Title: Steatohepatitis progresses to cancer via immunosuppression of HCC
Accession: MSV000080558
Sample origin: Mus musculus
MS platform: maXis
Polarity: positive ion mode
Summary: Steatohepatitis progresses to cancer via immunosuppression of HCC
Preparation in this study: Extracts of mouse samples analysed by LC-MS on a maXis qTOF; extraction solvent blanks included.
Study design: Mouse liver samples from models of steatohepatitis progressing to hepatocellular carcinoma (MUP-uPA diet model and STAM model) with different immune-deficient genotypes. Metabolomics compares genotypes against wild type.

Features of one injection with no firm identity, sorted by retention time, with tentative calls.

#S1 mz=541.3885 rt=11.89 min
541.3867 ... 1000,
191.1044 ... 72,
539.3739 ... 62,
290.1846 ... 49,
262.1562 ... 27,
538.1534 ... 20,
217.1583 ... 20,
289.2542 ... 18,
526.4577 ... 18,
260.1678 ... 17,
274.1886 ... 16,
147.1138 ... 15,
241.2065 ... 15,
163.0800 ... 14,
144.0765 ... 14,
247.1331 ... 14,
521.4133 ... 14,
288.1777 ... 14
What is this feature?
Best ion formula, uncertain: C34H53O5+. This scan alone may not settle the call.

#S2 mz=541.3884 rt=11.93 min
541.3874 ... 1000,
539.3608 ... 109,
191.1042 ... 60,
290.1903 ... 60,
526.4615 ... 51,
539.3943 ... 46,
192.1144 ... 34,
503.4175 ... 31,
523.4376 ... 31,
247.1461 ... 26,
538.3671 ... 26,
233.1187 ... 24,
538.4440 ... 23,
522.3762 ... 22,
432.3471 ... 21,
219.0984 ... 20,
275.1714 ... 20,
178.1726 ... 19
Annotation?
Best ion formula, uncertain: C34H53O5+. This scan alone may not settle the call.

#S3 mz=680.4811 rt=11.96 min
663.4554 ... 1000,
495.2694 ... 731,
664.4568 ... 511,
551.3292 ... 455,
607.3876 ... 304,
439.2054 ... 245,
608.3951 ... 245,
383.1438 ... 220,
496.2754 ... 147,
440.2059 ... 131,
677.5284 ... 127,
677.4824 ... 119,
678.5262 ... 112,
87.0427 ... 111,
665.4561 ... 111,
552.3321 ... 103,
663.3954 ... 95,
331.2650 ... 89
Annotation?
Best ion formula, uncertain: C42H67NO4P+. This scan alone may not settle the call.

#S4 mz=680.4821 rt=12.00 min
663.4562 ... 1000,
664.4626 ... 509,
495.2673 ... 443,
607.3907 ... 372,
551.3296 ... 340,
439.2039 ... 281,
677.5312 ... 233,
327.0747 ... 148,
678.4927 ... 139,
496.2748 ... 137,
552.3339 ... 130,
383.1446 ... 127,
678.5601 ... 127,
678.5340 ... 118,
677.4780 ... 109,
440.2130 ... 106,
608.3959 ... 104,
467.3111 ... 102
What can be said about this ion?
Peaks explained: 663.4562 C42H64O4P+, 607.3907 C38H56O4P+, 551.3296 C34H48O4P+, 495.2673 C30H40O4P+. Likely Tris(2,4-di-tert-butylphenyl)phosphate, CC(C)(C)c1ccc(OP(=O)(Oc2ccc(C(C)(C)C)cc2C(C)(C)C)Oc2ccc(C(C)(C)C)cc2C(C)(C)C)c(C(C)(C)C)c1 (C42H63O4P, [M+NH4]+). Class: Organic phosphoric acids and derivatives.
Structure candidates for C42H63O4P [M+NH4]+, most likely first: 0.82 Tris(2,4-di-tert-butylphenyl)phosphate, CC(C)(C)c1ccc(OP(=O)(Oc2ccc(C(C)(C)C)cc2C(C)(C)C)Oc2ccc(C(C)(C)C)cc2C(C)(C)C)c(C(C)(C)C)c1; 0.18 something else

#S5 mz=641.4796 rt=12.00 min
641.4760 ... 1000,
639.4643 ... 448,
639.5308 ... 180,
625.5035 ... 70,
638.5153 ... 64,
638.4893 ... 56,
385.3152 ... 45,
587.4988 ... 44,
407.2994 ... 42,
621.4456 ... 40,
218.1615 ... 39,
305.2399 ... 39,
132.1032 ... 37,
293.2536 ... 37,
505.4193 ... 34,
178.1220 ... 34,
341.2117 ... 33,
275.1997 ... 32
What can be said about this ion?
Main product ions: 341.2117 C22H29O3+, 275.1997 C18H27O2+. Best ion formula, uncertain: C40H65O6+.

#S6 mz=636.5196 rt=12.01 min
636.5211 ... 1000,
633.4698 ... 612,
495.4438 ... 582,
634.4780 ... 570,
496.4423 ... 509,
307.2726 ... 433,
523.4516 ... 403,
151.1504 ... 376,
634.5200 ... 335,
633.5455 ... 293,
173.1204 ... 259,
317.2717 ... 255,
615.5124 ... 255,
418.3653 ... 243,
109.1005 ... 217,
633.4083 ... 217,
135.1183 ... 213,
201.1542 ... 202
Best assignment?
Low-mass fragments fit 109.1005 C8H13+.

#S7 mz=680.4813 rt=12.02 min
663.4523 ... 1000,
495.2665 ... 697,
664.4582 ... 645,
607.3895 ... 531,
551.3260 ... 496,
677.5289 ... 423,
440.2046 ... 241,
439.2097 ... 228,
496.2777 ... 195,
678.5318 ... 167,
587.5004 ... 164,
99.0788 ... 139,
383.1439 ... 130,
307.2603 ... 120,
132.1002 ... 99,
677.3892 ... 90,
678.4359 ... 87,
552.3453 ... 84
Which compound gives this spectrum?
Best ion formula, uncertain: C42H67NO4P+. This scan alone may not settle the call.

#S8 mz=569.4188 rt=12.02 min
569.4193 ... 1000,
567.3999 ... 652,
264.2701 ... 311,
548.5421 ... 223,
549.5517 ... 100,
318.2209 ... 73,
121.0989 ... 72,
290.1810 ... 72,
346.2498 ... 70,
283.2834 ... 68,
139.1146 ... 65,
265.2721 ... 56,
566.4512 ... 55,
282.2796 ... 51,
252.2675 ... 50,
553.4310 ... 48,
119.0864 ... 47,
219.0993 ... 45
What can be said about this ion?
Low-mass fragments fit 119.0864 C9H11+.

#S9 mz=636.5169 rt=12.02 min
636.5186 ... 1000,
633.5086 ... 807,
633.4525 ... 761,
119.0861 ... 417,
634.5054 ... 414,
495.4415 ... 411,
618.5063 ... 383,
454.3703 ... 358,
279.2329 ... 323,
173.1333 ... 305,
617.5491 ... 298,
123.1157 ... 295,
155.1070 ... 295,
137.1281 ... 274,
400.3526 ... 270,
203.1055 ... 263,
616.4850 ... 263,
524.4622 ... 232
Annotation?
Precursor loses H2O to 618.5063. Low-mass fragments fit 173.1333 C13H17+, 155.1070 C9H15O2+, 119.0861 C9H11+.

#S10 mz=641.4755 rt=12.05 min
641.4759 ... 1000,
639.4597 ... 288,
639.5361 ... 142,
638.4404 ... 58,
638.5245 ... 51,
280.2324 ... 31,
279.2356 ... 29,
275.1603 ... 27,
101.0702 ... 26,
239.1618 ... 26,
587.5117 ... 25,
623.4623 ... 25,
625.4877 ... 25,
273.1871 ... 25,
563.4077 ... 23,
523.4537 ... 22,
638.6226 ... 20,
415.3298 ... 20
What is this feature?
Best ion formula, uncertain: C40H65O6+. This scan alone may not settle the call.

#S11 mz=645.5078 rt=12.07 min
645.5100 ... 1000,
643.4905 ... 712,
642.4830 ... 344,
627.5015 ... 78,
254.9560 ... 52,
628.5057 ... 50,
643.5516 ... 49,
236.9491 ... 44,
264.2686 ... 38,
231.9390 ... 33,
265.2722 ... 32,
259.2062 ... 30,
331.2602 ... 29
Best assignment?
Best ion formula, uncertain: C40H69O6+. This scan alone may not settle the call.

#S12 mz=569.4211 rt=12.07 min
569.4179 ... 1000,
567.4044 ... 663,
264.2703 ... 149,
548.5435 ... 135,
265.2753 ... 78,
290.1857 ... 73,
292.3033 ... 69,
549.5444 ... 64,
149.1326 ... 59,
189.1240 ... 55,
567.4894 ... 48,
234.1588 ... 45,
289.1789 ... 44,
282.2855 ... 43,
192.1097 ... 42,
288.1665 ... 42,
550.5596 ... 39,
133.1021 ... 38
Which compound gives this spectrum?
Low-mass fragments fit 149.1326 C11H17+, 133.1021 C10H13+.

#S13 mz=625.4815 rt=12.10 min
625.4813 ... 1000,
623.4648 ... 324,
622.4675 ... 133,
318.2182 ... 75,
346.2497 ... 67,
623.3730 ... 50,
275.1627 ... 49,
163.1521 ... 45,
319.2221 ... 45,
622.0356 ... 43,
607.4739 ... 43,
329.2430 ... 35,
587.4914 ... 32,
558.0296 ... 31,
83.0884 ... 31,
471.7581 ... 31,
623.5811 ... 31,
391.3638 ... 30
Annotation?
Best ion formula, uncertain: C40H65O5+. This scan alone may not settle the call.

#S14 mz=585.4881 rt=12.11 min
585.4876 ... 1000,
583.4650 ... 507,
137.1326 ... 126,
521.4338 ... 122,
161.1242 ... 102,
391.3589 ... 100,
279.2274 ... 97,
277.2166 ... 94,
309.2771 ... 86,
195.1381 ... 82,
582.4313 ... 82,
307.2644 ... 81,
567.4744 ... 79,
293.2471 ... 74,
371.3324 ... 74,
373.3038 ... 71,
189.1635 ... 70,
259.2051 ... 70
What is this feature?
Best ion formula, uncertain: C38H65O4+. This scan alone may not settle the call.

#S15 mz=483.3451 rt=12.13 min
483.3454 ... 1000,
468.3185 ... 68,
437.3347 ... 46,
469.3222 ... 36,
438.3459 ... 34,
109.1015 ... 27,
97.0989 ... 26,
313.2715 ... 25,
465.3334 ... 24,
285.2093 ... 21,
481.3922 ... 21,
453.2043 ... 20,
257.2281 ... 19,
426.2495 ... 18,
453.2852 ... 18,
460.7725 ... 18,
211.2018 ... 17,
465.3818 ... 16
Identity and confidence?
Precursor loses H2O to 465.3334. Low-mass fragments fit 109.1015 C8H13+.

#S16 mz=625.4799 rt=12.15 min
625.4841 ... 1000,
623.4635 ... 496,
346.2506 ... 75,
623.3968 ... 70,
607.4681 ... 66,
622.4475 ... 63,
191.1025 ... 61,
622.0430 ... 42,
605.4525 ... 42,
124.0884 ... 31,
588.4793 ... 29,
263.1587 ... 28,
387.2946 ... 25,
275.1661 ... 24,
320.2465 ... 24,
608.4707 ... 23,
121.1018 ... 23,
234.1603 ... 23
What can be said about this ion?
Best ion formula, uncertain: C38H66NaO5+. Another ion of the same compound would help confirm this.

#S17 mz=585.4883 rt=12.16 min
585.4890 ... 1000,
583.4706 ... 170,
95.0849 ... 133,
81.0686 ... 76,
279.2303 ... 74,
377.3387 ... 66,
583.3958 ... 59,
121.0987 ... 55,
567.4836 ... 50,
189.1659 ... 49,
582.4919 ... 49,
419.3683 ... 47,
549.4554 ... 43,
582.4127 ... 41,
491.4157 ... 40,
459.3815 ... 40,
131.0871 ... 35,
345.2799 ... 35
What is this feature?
Best ion formula, uncertain: C38H65O4+. This scan alone may not settle the call.

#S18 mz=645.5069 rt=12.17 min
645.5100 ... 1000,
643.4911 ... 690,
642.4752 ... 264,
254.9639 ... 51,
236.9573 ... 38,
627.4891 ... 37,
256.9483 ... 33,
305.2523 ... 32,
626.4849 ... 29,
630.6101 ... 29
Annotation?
Best ion formula, uncertain: C40H69O6+. This scan alone may not settle the call.

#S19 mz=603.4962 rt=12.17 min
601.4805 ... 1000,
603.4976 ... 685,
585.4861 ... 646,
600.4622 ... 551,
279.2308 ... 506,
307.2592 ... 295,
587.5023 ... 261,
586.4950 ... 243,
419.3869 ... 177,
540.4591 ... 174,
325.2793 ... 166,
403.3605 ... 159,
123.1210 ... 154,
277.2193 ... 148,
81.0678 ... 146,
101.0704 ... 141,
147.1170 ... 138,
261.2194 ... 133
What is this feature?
Precursor loses H2O to 585.4861. Low-mass fragments fit 147.1170 C11H15+, 101.0704 C4H9N2O+.

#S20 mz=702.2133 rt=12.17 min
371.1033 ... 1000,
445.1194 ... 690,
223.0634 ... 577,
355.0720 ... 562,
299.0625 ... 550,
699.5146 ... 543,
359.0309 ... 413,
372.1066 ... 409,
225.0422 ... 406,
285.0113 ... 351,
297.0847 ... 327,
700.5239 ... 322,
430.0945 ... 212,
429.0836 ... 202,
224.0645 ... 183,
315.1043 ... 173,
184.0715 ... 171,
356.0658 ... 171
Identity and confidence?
Likely siloxane background ion. This scan alone may not settle the call.

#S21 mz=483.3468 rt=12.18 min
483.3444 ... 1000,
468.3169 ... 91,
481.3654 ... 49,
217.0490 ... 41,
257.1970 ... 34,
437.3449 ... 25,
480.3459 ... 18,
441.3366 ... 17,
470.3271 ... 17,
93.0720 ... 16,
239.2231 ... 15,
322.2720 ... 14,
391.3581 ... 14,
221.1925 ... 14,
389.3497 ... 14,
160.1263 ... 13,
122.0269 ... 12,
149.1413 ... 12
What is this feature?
Best ion formula, uncertain: C31H47O4+. This scan alone may not settle the call.

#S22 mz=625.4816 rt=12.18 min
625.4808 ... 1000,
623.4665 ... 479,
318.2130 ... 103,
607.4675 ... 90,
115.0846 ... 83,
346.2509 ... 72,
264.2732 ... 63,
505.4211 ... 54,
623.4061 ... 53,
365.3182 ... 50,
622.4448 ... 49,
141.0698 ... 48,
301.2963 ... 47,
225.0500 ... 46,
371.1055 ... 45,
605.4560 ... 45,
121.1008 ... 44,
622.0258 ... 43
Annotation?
Best ion formula, uncertain: C40H65O5+. This scan alone may not settle the call.

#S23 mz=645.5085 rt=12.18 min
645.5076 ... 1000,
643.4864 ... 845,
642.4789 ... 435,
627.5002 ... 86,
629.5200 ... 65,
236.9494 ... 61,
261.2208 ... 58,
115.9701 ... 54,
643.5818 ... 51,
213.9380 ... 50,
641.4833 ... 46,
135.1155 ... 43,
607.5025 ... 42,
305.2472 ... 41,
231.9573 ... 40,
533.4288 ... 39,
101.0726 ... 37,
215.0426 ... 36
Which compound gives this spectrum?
Best ion formula, uncertain: C40H69O6+. This scan alone may not settle the call.

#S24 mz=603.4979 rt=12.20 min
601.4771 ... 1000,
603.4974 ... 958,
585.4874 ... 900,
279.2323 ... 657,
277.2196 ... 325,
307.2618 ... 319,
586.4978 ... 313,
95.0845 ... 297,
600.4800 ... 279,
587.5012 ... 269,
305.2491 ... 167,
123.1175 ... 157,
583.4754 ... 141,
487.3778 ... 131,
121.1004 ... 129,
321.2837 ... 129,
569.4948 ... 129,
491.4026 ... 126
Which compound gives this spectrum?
Best ion formula, uncertain: C38H67O5+. This scan alone may not settle the call.

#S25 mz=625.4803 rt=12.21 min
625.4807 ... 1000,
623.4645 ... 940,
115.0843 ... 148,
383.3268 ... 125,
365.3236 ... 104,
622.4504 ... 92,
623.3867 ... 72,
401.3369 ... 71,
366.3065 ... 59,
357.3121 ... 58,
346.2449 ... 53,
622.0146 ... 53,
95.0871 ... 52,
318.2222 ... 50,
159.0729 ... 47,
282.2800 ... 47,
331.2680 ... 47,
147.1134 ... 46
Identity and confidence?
Composition C38H66NaO5+; not identified further. Another ion of the same compound would help confirm this.
